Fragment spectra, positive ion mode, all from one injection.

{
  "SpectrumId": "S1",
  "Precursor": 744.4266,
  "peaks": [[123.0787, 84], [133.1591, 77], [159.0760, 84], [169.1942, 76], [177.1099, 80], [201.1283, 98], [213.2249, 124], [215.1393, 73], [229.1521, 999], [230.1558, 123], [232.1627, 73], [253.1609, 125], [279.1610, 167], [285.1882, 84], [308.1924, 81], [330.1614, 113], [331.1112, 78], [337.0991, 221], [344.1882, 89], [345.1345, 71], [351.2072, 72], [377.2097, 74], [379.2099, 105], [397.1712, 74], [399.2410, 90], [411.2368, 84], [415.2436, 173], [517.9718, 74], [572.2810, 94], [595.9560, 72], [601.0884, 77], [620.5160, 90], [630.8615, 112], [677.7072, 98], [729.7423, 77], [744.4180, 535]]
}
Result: Fragments with one fitting formula: 169.1942 C12H25+, 159.0760 C6H11N2O3+. No confident formula. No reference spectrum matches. RT = 279 s

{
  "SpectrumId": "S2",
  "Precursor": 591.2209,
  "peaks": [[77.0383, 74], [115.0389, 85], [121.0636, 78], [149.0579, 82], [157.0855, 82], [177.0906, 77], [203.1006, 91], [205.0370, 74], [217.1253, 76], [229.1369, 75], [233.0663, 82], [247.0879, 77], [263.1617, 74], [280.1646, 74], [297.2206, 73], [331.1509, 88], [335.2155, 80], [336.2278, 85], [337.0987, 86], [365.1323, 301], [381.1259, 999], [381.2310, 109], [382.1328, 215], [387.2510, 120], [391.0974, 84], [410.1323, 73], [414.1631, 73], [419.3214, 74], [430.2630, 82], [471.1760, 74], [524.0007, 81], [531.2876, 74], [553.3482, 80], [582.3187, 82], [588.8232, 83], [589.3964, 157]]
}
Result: Fragments with one fitting formula: 157.0855 C8H13O3+, 115.0389 C5H7O3+, 77.0383 C6H5+. No confident formula. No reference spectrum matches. RT = 374 s

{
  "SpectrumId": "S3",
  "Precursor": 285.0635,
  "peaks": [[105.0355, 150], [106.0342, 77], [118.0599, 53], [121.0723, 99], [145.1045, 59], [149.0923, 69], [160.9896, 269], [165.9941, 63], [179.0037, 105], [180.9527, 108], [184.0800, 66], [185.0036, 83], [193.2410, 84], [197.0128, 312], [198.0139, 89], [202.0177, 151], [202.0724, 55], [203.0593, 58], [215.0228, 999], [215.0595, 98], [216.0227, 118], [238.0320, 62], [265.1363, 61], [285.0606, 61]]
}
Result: Tentative formulas, best first: C10H13N4O4S+, score 0.11. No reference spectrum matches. RT = 388 s

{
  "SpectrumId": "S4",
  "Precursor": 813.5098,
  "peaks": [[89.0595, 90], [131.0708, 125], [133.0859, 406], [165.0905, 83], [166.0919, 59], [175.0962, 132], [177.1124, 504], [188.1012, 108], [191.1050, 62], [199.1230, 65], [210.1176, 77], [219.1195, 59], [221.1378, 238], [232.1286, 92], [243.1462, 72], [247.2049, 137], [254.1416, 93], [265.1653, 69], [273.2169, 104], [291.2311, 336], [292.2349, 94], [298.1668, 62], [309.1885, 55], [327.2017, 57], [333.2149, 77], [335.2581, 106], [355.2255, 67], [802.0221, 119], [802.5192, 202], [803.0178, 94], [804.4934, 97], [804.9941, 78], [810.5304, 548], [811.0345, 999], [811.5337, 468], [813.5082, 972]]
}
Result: Fragments with one fitting formula: 133.0859 C6H13O3+, 89.0595 C4H9O2+. Possible markers: 133.0859 (polyethylene glycol unit). No confident formula. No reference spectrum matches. RT = 414 s

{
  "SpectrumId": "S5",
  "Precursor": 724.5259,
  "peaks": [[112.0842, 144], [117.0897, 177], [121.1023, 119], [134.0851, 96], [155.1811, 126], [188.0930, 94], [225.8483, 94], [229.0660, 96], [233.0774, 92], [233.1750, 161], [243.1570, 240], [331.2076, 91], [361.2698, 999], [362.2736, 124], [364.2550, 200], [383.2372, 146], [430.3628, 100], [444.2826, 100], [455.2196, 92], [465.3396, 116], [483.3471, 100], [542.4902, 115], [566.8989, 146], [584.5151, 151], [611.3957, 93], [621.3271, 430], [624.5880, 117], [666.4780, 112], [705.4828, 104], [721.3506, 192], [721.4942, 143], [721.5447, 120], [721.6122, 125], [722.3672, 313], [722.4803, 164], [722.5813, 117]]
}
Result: Tentative composition C41H75NO7P+. RT = 570 s

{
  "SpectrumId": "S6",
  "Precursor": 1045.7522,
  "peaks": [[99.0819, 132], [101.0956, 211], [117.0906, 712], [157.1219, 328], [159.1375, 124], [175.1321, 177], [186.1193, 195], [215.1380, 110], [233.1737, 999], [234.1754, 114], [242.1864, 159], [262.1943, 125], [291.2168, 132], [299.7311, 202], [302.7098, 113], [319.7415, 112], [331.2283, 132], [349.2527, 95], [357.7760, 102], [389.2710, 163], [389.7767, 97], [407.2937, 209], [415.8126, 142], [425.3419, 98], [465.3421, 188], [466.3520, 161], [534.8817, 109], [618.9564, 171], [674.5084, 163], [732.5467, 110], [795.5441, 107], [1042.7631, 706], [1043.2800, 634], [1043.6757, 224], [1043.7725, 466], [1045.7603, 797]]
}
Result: Fragments with one fitting formula: 159.1375 C9H19O2+, 157.1219 C9H17O2+. No confident formula. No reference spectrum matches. RT = 576 s

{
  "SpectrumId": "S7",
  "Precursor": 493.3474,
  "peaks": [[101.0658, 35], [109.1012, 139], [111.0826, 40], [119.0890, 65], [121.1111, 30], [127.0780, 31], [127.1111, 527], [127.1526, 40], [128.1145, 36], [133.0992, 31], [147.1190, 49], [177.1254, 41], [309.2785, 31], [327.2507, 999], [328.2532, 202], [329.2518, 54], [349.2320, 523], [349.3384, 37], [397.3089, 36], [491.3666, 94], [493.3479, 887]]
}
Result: Tentative composition C27H50NaO6+. RT = 620 s.
Annotated peaks: m/z 109.1012 C8H13+ | m/z 127.1111 C8H15O+ | m/z 177.1254 C10H18NaO+ | m/z 493.3479 precursor

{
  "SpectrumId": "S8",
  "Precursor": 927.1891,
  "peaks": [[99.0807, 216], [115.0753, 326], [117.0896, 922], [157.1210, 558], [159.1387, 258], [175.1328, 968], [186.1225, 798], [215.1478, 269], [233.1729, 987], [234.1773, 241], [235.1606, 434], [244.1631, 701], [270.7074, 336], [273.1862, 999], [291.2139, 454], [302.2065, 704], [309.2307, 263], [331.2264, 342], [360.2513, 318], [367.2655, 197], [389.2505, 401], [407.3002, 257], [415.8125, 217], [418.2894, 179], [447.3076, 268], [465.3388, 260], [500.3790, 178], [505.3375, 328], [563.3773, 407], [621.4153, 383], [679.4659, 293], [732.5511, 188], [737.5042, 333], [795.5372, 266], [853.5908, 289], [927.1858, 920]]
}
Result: Fragments with one fitting formula: 115.0753 C6H11O2+, 99.0807 C6H11O+. No confident formula. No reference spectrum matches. RT = 683 s

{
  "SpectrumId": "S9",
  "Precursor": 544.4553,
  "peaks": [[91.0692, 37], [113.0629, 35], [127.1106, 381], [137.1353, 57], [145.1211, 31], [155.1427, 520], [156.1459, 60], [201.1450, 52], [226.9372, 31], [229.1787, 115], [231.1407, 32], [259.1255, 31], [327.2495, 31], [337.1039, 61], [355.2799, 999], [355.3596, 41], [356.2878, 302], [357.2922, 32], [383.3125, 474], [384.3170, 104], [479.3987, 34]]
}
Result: Ion formula C31H62NO6+; adduct and structure open. Likely class: Glycerolipids. This scan alone may not settle the call. Estimated probability 0.97. RT = 697 s.
Annotated peaks: m/z 127.1106 C8H15O+ | m/z 155.1427 C10H19O+ | m/z 229.1787 C13H25O3+ | m/z 383.3125 C23H43O4+ (loss of C8H19NO2)

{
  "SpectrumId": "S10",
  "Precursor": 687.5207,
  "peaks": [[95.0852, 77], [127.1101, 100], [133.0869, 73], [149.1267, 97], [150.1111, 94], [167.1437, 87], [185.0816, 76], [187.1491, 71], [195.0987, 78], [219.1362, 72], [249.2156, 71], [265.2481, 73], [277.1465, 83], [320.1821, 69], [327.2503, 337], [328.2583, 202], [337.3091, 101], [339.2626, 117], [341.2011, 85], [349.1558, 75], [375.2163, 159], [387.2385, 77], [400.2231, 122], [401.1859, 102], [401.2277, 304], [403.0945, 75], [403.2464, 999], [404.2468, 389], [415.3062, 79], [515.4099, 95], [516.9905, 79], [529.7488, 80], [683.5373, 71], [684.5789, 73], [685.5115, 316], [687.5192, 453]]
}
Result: Fragments with one fitting formula: 95.0852 C7H11+. No confident formula. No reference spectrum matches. RT = 711 s

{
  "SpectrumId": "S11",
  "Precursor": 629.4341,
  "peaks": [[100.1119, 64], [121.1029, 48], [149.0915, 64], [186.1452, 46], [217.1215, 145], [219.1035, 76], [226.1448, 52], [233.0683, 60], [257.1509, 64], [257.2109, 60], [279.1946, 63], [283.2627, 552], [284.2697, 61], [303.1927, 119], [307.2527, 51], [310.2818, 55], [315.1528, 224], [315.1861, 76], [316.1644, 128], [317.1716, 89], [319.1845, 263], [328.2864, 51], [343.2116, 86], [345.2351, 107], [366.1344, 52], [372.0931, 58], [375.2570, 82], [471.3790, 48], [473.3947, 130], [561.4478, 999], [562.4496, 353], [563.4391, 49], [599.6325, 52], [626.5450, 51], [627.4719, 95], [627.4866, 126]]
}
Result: Fragments with one fitting formula: 149.0915 C5H13N2O3+, 100.1119 C6H14N+. No confident formula. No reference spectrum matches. RT = 737 s

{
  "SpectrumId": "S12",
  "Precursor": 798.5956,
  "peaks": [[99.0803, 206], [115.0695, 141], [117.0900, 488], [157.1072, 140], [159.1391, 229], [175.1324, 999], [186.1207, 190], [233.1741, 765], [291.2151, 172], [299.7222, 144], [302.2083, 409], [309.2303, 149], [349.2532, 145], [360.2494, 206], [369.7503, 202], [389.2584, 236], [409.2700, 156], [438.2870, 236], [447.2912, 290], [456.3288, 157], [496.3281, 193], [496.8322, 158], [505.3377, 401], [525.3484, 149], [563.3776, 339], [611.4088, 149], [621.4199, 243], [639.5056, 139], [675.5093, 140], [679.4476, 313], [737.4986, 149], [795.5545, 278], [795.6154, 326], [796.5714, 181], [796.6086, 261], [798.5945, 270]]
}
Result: Fragments with one fitting formula: 157.1072 C6H13N4O+, 99.0803 C6H11O+. No confident formula. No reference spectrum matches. RT = 752 s

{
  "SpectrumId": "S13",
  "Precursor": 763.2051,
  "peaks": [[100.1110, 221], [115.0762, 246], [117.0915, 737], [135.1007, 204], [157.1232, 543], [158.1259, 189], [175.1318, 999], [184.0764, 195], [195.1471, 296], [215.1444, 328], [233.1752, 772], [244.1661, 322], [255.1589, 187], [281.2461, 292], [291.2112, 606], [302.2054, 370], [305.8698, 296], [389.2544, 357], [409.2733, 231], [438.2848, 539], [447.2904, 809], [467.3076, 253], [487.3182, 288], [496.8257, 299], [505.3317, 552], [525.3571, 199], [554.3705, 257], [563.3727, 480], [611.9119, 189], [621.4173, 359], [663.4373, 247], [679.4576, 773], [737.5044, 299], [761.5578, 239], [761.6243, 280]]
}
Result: Fragments with one fitting formula: 135.1007 C6H15O3+, 117.0915 C6H13O2+, 100.1110 C6H14N+. No confident formula. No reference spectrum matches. RT = 761 s

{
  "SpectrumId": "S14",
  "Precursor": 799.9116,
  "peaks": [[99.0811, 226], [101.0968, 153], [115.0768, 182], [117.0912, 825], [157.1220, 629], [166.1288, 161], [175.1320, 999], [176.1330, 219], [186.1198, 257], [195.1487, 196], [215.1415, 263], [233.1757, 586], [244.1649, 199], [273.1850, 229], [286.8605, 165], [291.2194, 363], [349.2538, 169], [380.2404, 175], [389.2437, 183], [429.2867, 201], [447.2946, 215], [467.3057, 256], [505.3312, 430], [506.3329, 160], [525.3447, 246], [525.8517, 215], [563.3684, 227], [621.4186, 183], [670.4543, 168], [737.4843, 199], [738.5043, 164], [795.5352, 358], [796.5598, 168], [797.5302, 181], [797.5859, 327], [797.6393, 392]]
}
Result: Fragments with one fitting formula: 157.1220 C9H17O2+, 117.0912 C6H13O2+. No confident formula. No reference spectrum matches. RT = 772 s

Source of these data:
Source: Homo sapiens
Instrument: maXis
Study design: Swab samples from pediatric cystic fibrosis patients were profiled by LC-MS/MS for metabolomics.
Clinical group: pediatric cystic fibrosis
Method: maXis LC-MS/MS
Title: Pediatric CF samples
Keywords: Cystic fibrosis, pediatric
MassIVE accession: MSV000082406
